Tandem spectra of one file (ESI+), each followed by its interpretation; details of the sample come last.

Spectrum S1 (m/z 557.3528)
85.0653  244 C5H9O+
87.0445  522 C4H7O2+
88.0477  23
89.0601  281 C4H9O2+
103.0757  999 C5H11O2+
104.0790  55
117.0911  89 C6H13O2+
129.0910  231 C7H13O2+
130.0945  21
133.0859  149
147.1014  226 C7H15O3+
173.1170  67 C9H17O3+
177.1118  29
Tentatively C=CCOCCOCCOCCOCCOCCOCCOCCOCCOCCOCCOCCOC (C26H52O12, [M+H]+). RT = 213 s.
Structure candidates for C26H52O12 [M+H]+, most likely first: C=CCOCCOCCOCCOCCOCCOCCOCCOCCOCCOCCOCCOC, p=0.61 | COCCOCCOCCOCCOCCOCCOCCOCCOCCOCCOC1CCCCO1, p=0.06 | C=COCCCOCCOCCOCCOCCOCCOCCOCCOCCOCCOCCOC, p=0.03 | other, p=0.30

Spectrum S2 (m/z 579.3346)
537.2875  104 C23H46NaO12+ (loss of C3H6)
538.2908  32
579.3347  999 precursor
Tentatively C=CCOCCOCCOCCOCCOCCOCCOCCOCCOCCOCCOCCOC (C26H52O12, [M+Na]+). This ion alone may not settle the call. RT = 214 s

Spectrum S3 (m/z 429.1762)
89.0602  262
103.0756  133 C5H11O2+
107.0705  344 C4H11O3+
121.0762  30
123.0918  35
133.0859  48
134.0475  26
147.0549  37
147.1014  32
149.0709  999 C8H9N2O+
150.0745  92
167.0814  22
175.0500  69 C9H7N2O2+
193.0611  38
193.0970  558 C10H13N2O2+
194.1004  69
219.0762  890 C11H11N2O3+
220.0794  131
255.1336  117
281.1127  182 C13H17N2O5+
282.1162  34
323.1133  269 C17H15N4O3+
324.1164  62
341.1602  34
367.1398  48 C19H19N4O4+ (loss of C2H6O2)
385.1489  29
429.1760  121 precursor
Best ion formula, uncertain: C21H25N4O6+. RT = 214 s.
Structure candidates for C21H24N4O6 [M+H]+, most likely first: Cc1ccc(NC(=O)Nc2ccc(C)c(NC(=O)OCCOCCO)c2)cc1N=C=O (in silico), p=0.14 | other, p=0.86

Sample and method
Sample origin: Homo sapiens
Acquired on: Q Exactive
Preparation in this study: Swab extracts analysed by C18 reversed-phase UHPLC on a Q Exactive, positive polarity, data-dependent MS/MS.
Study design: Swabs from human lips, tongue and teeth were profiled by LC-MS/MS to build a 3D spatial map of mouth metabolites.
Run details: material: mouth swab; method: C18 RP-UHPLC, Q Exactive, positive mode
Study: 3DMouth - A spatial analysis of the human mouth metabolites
Keywords: Human, Swab, Mouth, Teeth
